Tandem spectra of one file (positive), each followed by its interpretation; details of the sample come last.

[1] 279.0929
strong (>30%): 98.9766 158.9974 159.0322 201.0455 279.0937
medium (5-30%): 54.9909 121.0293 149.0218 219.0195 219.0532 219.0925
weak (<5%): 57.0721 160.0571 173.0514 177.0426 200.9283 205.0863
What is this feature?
Ion formula C18H16OP+; adduct and structure open. Much of the strong signal is not assigned to this ion. Retention time: 7.9 min.

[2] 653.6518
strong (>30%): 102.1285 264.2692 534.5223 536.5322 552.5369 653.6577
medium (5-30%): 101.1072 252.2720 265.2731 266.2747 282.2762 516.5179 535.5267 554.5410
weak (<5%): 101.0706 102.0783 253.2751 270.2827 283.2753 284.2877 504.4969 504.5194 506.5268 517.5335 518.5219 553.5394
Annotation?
By mass alone: 102.1285 C6H16N+, 101.1072 C5H13N2+. Formula candidates: C41H85N2O3+ (46% of fragment height). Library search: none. Retention time: 7.1 min.

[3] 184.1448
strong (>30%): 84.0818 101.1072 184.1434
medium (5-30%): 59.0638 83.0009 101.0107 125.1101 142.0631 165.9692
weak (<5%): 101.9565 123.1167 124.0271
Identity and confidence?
Best ion formula, uncertain: C9H18N3O+. This spectrum alone may not be enough to confirm it. Confidence 0.82. Retention time: 8.1 min.
Annotated peaks: 184.1434: C9H18N3O+ precursor; 101.1072: C5H13N2+; 84.0818: C5H10N+

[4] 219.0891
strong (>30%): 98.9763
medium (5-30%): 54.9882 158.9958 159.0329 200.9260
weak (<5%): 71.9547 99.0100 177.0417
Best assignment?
Reads as metal adduct ion. Confidence 0.71. Retention time: 9.4 min.

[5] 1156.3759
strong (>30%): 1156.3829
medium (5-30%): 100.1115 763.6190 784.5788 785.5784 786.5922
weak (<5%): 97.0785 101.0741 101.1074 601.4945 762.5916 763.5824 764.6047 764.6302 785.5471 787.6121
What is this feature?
By mass alone: 101.1074 C5H13N2+, 100.1115 C6H14N+. No confident formula. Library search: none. Retention time: 7.6 min.

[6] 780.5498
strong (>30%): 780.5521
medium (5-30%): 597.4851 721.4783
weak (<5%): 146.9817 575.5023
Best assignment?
C42H80NNaO8P+; most likely C42H80NO8P as [M+Na]+. No structure assigned. Confidence 0.80. Retention time: 6.6 min.
Annotated peaks: 780.5521: C42H80NNaO8P+ precursor; 721.4783: C39H71NaO8P+; 146.9817: C2H5NaO4P+

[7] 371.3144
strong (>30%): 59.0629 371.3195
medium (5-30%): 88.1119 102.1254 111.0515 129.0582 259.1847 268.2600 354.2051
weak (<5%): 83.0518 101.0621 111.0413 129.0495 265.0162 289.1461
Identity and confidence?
Best ion formula, uncertain: C22H43O4+. This spectrum alone may not be enough to confirm it. Retention time: 7.0 min.

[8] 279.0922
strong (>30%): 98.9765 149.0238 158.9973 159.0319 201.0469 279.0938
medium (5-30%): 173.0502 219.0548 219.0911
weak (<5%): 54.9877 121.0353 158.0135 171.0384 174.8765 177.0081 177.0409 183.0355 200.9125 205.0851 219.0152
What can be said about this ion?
Ion formula C18H16OP+; adduct and structure open. Much of the strong signal is not assigned to this ion. Retention time: 6.8 min.

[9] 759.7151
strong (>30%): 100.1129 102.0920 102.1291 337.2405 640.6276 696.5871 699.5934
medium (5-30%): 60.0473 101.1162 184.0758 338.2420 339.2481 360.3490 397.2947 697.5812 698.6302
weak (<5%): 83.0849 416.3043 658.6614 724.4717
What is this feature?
By mass alone: 102.0920 C5H12NO+, 100.1129 C6H14N+. No confident formula. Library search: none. Retention time: 9.2 min.

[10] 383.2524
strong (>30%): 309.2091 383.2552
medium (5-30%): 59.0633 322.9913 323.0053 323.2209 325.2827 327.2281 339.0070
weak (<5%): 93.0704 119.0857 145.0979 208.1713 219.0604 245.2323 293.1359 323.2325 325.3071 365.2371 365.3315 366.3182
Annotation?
No confident formula. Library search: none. Retention time: 3.1 min.

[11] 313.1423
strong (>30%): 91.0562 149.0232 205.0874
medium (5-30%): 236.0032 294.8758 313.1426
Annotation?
Likely Benzyl butyl phthalate, CCCCOC(=O)c1ccccc1C(=O)OCc1ccccc1 or a close isomer (C19H20O4, [M+H]+). Class: Benzene and substituted derivatives. Confidence 0.81. Retention time: 6.8 min.
Annotated peaks: 313.1426: C19H21O4+ precursor; 205.0874: C12H13O3+; 149.0232: C8H5O3+
Chance of each structure for C19H20O4 [M+H]+: 0.45 Benzyl butyl phthalate, CCCCOC(=O)c1ccccc1C(=O)OCc1ccccc1; 0.55 other

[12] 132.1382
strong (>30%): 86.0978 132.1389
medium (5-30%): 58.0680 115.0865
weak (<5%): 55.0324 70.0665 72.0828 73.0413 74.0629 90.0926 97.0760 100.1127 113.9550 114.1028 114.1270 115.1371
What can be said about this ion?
Best ion formula, uncertain: C7H18NO+. This spectrum alone may not be enough to confirm it. Retention time: 2.6 min.

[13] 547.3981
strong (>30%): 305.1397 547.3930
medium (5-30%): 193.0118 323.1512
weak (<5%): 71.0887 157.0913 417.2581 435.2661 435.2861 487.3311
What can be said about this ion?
No confident formula. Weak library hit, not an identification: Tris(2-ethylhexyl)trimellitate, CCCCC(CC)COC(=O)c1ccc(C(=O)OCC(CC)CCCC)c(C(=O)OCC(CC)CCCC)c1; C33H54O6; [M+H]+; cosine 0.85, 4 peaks. Retention time: 6.8 min.

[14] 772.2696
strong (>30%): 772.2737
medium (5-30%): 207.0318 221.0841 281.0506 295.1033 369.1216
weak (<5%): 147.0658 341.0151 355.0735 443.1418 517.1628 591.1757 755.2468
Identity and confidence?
Reads as siloxane background ion. Confidence 0.95. Retention time: 9.0 min.

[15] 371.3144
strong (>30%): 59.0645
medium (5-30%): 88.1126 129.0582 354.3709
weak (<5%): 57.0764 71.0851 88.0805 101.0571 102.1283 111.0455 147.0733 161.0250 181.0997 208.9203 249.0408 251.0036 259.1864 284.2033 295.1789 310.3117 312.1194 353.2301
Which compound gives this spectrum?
Best ion formula, uncertain: C22H43O4+. This spectrum alone may not be enough to confirm it. Retention time: 8.1 min.

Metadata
Sample: material: lipid standards; run type: standard; method: positive mode
Project: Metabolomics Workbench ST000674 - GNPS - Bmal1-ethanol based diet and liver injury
Keywords: Metabolomics Workbench, ST000674, MS analysis
